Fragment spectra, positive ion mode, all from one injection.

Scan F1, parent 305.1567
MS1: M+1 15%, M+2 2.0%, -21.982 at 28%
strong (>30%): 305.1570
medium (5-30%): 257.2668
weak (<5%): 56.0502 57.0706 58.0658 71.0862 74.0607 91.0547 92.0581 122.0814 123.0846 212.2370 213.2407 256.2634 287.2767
Composition C12H26NaO7+; not identified further. Another ion of the same compound would help confirm this. It comes off at 0.6 min. Energy setting: 30.

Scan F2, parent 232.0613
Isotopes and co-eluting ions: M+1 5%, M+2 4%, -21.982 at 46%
strong (>30%): 138.0526 [C5H9NNaO2+ (C2H6O2S lost)] 187.0273 188.0352 [C5H11NNaO3S+ (C2H4O lost)] 232.0614 [C7H15NNaO4S+ (precursor)]
medium (5-30%): 116.9983 [C2H6NaO2S+] 143.0138 [C4H8NaO2S+ (C3H7NO2 lost)] 176.0563 179.0791
weak (<5%): 128.1435 161.1325 179.1429
C7H15NNaO4S+; most likely C7H15NO4S as [M+Na]+. No structure assigned. Another ion of the same compound would help confirm this. It comes off at 0.6 min. Energy setting: 30.

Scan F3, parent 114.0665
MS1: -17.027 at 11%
strong (>30%): 114.0665 [C4H8N3O+ (precursor)]
medium (5-30%): 86.0719 [C3H8N3+ (CO lost)]
weak (<5%): 58.0659 [C3H8N+ (CN2O lost)] 68.0501 69.0705 72.0450 [C3H6NO+ (CH2N2 lost)] 72.0814 79.0549 96.0813 97.0655 104.0822
[M+H]+ of C4H7N3O; a weak lead is Creatinine, CN1CC(=O)NC1=N or something close to it. Class: Carboxylic acids and derivatives. It comes off at 0.8 min. Energy setting: 30.
Structure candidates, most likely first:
- Creatinine, CN1CC(=O)NC1=N as [M+H]+: 26%
- Creatine, CN(CC(=O)O)C(=N)N as [M+H-H2O]+: 7%
- something else: 67%

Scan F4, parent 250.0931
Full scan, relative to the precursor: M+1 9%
strong (>30%): 136.0619 [C5H6N5+]
medium (5-30%): 250.0934 [C10H12N5O3+ (precursor)]
Composition C10H12N5O3+; not identified further. This scan alone may not settle the call. It comes off at 0.8 min. Energy setting: 30.
Structure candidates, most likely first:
- Adenosine, Nc1ncnc2c1ncn2C1OC(CO)C(O)C1O as [M+H-H2O]+: 30%
- Nc1ncnc2c1ncn2C1OC(CO)C=C1O as [M+H]+: 5%
- Nc1ncnc2c1ncn2C1C=C(O)C(CO)O1 as [M+H]+ (in silico): 3%
- something else: 62%

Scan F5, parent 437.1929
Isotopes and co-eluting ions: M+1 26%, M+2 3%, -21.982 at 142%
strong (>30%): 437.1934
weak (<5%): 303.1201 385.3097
Tentative composition C24H30NaO6+. This scan alone may not settle the call. It comes off at 0.7 min. Energy setting: 30.

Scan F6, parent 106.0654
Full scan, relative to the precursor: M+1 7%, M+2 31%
strong (>30%): 79.0549 [C6H7+ (HCN lost)] 106.0656 [C7H8N+ (precursor)]
medium (5-30%): 65.0393 [C5H5+ (C2H3N lost)]
Tentative composition C7H8N+. It comes off at 0.9 min. Energy setting: 30.

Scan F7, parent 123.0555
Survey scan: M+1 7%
strong (>30%): 123.0556 [C6H7N2O+ (precursor)]
medium (5-30%): 80.0501 [C5H6N+ (HNCO lost)]
weak (<5%): 78.0344 [C5H4N+ (CH3NO lost)] 96.0449 [C5H6NO+ (HCN lost)] 106.0291 [C6H4NO+ (NH3 lost)]
[M+H]+ of C6H6N2O; probably Nicotinamide, NC(=O)c1cccnc1 or a near isomer. Class: Pyridines and derivatives. It comes off at 0.9 min. Energy setting: 30.
Structure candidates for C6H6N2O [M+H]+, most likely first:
- Nicotinamide, NC(=O)c1cccnc1: 45%
- something else: 55%

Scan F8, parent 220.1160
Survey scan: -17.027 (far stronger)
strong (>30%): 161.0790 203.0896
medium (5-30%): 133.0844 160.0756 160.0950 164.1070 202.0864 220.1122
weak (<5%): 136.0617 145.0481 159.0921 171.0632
Losses from the precursor: NH3 to 203.0896, C2H4O2 to 160.0950. It comes off at 0.8 min. Energy setting: 30.

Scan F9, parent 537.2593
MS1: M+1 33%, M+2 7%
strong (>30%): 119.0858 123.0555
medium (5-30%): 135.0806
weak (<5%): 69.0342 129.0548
Candidate ion formulas, none certain: C30H37N2O7+ 0.81. Assuming C30H37N2O7+: fragment formulas: 135.0806 C9H11O+, 123.0555 C6H7N2O+, 119.0858 C9H11+. It comes off at 0.7 min. Energy setting: 30.

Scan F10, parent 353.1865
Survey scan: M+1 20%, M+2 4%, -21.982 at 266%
strong (>30%): 275.2094 [C15H28N2NaO+ (CH2O2S lost)]
weak (<5%): 353.1867 [C16H30N2NaO3S+ (precursor)]
Composition C16H30N2NaO3S+; not identified further. Class: Carboxylic acids and derivatives. Another ion of the same compound would help confirm this. It comes off at 0.7 min. Energy setting: 30.

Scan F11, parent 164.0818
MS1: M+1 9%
strong (>30%): 123.0555 [C6H7N2O+ (C2H3N lost)]
Composition C8H10N3O+; not identified further. This scan alone may not settle the call. It comes off at 0.8 min. Energy setting: 30.

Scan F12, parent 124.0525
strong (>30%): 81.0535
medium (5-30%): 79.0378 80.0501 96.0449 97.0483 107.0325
By mass alone: 96.0449 C5H6NO+, 80.0501 C5H6N+. The spectrum may be mixed. It comes off at 0.9 min. Energy setting: 30.

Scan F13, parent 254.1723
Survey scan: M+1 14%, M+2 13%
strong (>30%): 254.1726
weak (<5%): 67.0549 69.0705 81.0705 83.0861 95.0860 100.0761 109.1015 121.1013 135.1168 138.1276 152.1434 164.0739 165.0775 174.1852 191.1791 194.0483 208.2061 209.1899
By mass alone: 100.0761 C5H10NO+, 83.0861 C6H11+, 69.0705 C5H9+. It comes off at 0.8 min. Energy setting: 30.

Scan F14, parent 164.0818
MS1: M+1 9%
strong (>30%): 123.0556 [C6H7N2O+ (C2H3N lost)]
Composition C8H10N3O+; not identified further. This scan alone may not settle the call. It comes off at 0.9 min. Energy setting: 30.

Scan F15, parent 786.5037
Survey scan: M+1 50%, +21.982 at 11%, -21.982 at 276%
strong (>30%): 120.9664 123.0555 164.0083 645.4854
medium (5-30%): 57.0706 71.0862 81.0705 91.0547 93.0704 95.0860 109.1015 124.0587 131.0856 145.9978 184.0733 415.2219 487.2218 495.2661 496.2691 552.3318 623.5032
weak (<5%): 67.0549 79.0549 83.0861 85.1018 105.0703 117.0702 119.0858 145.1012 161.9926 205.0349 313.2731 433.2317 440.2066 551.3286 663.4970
Tentative composition C43H74NNaO8P+. It comes off at 0.6 min. Energy setting: 30.

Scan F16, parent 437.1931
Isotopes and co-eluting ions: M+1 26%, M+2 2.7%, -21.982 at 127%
strong (>30%): 437.1937 [C24H30NaO6+ (precursor)]
weak (<5%): 303.1202 [C15H20NaO5+] 385.3096
Tentative composition C24H30NaO6+. This scan alone may not settle the call. It comes off at 0.9 min. Energy setting: 30.

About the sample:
Sample origin: Mus musculus
Acquired on: Thermo Q Exactive HF-X Orbitrap
Study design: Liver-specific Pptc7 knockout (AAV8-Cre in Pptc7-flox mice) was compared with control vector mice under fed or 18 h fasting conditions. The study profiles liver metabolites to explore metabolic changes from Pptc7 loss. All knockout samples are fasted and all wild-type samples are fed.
Treatment: fasting 18 h
Method: HILIC positive mode
Genotype: hepatic Pptc7 knockout
Extract: acetonitrile/methanol/water 4/4/2
Material: Liver
Dataset: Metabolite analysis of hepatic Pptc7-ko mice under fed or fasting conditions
